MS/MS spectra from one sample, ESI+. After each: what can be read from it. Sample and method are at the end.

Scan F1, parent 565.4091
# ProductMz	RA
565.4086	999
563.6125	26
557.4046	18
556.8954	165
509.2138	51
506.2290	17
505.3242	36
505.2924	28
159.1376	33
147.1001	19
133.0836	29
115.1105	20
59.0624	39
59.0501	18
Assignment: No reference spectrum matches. No confident formula. Fragments with one fitting formula: 59.0501 C3H7O+. Observed at 1.0 min.

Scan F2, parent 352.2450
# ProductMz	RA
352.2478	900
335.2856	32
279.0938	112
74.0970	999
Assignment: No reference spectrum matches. Formula candidates: C20H34NO4+ (38% of fragment height). Fragments with one fitting formula: 74.0970 C4H12N+. Observed at 2.9 min.

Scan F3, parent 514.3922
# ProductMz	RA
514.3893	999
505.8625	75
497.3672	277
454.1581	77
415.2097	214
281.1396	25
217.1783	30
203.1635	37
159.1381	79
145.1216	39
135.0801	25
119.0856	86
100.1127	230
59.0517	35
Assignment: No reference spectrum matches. No confident formula. Neutral losses: NH3 to 497.3672. Fragments with one fitting formula: 119.0856 C9H11+, 100.1127 C6H14N+. Observed at 0.8 min.

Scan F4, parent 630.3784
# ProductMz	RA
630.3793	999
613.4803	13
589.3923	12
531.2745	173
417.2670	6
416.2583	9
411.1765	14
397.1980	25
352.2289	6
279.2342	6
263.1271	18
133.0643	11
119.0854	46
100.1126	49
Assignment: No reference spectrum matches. No confident formula. Fragments with one fitting formula: 119.0854 C9H11+, 100.1126 C6H14N+. Observed at 2.2 min.

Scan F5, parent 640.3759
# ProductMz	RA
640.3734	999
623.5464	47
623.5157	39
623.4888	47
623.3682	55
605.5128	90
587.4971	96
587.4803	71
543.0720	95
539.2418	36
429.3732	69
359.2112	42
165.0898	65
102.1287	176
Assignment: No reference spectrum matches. No confident formula. Fragments with one fitting formula: 102.1287 C6H16N+. Observed at 3.0 min.

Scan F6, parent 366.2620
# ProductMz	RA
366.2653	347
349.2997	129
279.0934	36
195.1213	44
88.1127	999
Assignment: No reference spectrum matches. Formula candidates: C21H36NO4+ (48% of fragment height). Fragments with one fitting formula: 88.1127 C5H14N+. Observed at 1.6 min.

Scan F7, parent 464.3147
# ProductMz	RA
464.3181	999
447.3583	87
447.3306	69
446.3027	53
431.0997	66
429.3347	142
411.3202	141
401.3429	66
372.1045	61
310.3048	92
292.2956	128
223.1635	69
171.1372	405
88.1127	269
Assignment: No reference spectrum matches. No confident formula. Neutral losses: H2O to 446.3027. Fragments with one fitting formula: 88.1127 C5H14N+. Observed at 2.2 min.

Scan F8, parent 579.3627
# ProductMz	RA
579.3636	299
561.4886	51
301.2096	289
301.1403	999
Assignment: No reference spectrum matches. Formula candidates: C27H57NaO9P+ (70% of fragment height); C29H56O9P+ (70% of fragment height). Observed at 2.2 min.

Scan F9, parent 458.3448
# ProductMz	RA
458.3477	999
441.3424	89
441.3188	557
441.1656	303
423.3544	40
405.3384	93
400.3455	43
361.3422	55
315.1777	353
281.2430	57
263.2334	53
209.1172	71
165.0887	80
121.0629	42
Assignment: Tentative composition C25H48NO6+. This scan alone may not settle the call. Observed at 1.6 min.
Peaks: 458.3477: precursor | 441.3188: C25H45O6+ (NH3 lost) | 315.1777: C16H27O6+ | 209.1172: C12H17O3+
Ranked candidates for C25H44O6 [M+NH4]+: CCCCCCC(C)(C)c1ccc(OCCOCCOCCOCCOCCO)cc1 (31%) | CCCCCCCCCc1ccc(OCCOCCOCCOCCOCCO)cc1 (4%) | not listed (65%)

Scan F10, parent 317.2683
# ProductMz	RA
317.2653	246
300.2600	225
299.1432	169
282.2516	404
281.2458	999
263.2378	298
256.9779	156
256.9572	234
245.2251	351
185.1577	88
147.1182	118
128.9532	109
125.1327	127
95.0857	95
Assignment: [M+H]+ of C18H36O4; a weak lead is 9,10-Dihydroxystearic acid, CCCCCCCCC(O)C(O)CCCCCCCC(=O)O or something close to it. Class: Fatty Acyls. Observed at 3.0 min.
Peaks: 317.2653: precursor | 281.2458: C18H33O2+ (2 H2O lost) | 263.2378: C18H31O+ (3 H2O lost) | 245.2251: C18H29+ (H8O4 lost) | 125.1327: C9H17+ | 95.0857: C7H11+
Ranked candidates for C18H36O4 [M+H]+: 9,10-Dihydroxystearic acid, CCCCCCCCC(O)C(O)CCCCCCCC(=O)O (30%) | 10,11-dihydroxy stearic acid, CCCCCCCC(O)C(O)CCCCCCCCC(=O)O (4%) | not listed (66%)

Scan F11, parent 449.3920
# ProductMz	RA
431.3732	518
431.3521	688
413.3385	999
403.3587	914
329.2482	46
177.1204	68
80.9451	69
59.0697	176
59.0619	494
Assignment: Tentative composition C24H53N2O5+. This ion alone may not settle the call. Observed at 2.7 min.

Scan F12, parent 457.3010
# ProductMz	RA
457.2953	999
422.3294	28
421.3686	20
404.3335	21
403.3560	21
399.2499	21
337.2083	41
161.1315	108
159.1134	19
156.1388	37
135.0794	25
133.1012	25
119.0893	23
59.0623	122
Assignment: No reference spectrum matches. No confident formula. Fragments with one fitting formula: 156.1388 C9H18NO+, 133.1012 C10H13+. Observed at 1.2 min.

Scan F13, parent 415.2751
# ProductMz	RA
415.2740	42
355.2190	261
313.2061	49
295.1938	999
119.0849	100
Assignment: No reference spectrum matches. Formula candidates: C28H35N2O+ (73% of fragment height). Fragments with one fitting formula: 119.0849 C9H11+. Observed at 2.3 min.

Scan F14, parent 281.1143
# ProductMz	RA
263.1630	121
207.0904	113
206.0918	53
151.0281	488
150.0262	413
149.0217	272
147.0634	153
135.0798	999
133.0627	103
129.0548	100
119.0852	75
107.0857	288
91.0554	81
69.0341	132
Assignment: Tentative composition C13H17N2O5+. The call may need more than this one scan. Observed at 0.4 min.
Peaks: 135.0798: C9H11O+ | 129.0548: C6H9O3+ | 119.0852: C9H11+ | 107.0857: C8H11+ | 69.0341: C4H5O+
Ranked candidates for C13H16N2O5 [M+H]+: H-phe-asp-oh, NC(Cc1ccccc1)C(=O)NC(CC(=O)O)C(=O)O (40%) | not listed (60%)

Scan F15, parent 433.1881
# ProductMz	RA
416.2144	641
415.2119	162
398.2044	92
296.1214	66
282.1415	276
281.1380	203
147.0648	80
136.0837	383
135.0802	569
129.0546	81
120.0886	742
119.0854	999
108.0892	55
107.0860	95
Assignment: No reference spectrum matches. No confident formula. Fragments with one fitting formula: 119.0854 C9H11+, 107.0860 C8H11+. Observed at 0.6 min.

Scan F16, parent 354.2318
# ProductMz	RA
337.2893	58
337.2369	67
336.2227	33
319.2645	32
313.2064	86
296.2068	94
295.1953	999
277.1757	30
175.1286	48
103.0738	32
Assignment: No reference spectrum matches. No confident formula. Observed at 2.2 min.

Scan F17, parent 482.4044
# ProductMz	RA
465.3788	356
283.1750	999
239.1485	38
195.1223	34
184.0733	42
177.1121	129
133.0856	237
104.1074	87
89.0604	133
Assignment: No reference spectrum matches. No confident formula. Neutral losses: NH3 to 465.3788. Fragments with one fitting formula: 104.1074 C5H14NO+, 89.0604 C4H9O2+. Observed at 2.0 min.

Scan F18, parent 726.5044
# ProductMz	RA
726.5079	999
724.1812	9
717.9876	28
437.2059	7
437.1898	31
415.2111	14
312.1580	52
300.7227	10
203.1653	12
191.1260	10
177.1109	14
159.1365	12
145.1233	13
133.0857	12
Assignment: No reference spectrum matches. No confident formula. Observed at 0.8 min.

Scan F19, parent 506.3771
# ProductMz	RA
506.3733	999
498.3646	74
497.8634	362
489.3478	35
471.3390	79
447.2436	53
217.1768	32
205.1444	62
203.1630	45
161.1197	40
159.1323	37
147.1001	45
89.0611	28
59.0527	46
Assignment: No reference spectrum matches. No confident formula. Neutral losses: H2O + NH3 to 471.3390. Observed at 1.3 min.

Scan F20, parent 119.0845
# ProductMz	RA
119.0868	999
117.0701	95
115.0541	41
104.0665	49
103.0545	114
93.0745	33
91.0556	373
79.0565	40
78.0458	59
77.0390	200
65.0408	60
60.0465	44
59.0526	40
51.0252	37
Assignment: Tentative composition C9H11+. May be an in-source fragment. Observed at 0.6 min.

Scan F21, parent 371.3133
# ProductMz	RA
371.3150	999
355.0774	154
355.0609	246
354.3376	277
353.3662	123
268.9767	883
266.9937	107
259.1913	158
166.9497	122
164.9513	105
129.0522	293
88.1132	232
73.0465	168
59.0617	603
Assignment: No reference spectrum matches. No confident formula. Observed at 3.0 min.

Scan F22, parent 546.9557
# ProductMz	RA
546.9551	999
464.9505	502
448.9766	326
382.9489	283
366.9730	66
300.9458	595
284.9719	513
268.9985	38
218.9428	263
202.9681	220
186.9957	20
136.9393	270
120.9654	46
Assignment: Likely inorganic or metal-containing ion. Observed at 0.4 min.

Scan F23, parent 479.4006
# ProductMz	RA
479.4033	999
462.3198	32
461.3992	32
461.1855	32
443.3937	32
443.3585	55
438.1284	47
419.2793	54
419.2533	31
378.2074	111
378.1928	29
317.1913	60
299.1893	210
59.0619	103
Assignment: Tentative composition C25H55N2O6+. This ion alone may not settle the call. Observed at 2.2 min.

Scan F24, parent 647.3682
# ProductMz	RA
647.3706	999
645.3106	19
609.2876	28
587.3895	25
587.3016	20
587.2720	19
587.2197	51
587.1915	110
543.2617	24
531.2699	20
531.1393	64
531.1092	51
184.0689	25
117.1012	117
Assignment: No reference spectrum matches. No confident formula. Fragments with one fitting formula: 117.1012 C5H13N2O+. Observed at 2.1 min.

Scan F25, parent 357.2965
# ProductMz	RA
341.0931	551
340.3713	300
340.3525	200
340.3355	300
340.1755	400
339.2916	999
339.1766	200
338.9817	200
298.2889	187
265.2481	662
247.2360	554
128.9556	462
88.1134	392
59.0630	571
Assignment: Tentative composition C21H41O4+. This scan alone may not settle the call. Observed at 3.0 min.

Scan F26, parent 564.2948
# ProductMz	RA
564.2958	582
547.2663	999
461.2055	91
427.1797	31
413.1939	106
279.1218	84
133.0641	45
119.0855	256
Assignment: Tentative composition C33H42NO7+. Observed at 1.5 min.
Peaks: 564.2958: precursor | 547.2663: C33H39O7+ (NH3 lost) | 413.1939: C24H29O6+ | 279.1218: C15H19O5+ | 133.0641: C9H9O+ | 119.0855: C9H11+

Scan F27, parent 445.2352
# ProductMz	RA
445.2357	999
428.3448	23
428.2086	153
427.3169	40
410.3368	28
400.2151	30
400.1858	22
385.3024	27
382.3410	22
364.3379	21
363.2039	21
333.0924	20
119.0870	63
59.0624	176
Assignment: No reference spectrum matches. No confident formula. Neutral losses: NH3 to 428.2086, CH3NO to 400.2151. Observed at 1.0 min.

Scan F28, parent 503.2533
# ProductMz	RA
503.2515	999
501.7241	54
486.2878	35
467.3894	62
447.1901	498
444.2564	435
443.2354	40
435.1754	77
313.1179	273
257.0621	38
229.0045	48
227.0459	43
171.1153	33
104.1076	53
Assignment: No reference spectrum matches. No confident formula. Neutral losses: C4H8 to 447.1901. Fragments with one fitting formula: 104.1076 C5H14NO+. Observed at 2.0 min.

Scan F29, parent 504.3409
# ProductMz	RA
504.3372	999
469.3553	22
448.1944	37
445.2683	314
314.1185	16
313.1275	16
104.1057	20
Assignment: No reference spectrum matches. Formula candidates: C24H52NNaO6P+ (52% of fragment height). The first would be C24H52NO6P as [M+Na]+. If C24H52NNaO6P+: main product ions: 445.2683 C21H43NaO6P+, 104.1057 C5H14NO+. Neutral losses: C3H9N to 445.2683. Observed at 2.1 min.

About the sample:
Organism: Homo sapiens
Sample metadata: time: 12 months; treatment: subcutaneous leptin; method: positive mode QTOF; material: serum; clinical group: fatty liver disease (NAFLD)
Project: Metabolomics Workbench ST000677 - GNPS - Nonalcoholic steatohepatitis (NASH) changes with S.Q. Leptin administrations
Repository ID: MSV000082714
